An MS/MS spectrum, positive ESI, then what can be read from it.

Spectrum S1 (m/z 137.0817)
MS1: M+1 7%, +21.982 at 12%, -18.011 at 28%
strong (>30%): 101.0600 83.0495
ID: Ion C5H13O4+, likely [M+H]+ of C5H12O4; structure open. Class: Organooxygen compounds. This scan alone may not settle the call. (p = 0.79). RT 440 s. CE 20.
Peaks:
  101.0600: C5H9O2+ loss of 2 H2O
  83.0495: C5H7O+ loss of 3 H2O
Candidates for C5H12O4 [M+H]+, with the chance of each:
  0.30 Pentaerythritol, OCC(CO)(CO)CO
  0.13 2-Deoxy-erythro-pentitol, OCCC(O)C(O)CO
  0.13 2-Methylerythritol, CC(O)(CO)C(O)CO
  0.44 other

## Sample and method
Organism or sample type: Homo sapiens
Acquired on: Bruker Impact II QqTOF
Preparation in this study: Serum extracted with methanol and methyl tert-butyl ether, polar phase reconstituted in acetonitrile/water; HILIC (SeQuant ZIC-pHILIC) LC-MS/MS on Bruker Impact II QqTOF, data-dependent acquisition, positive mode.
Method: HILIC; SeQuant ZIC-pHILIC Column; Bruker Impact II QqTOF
Clinical group: decompensated NAFLD-related cirrhosis
Material: serum
This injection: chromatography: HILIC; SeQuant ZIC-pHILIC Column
Project: Cirrhosis-related metabolomics study
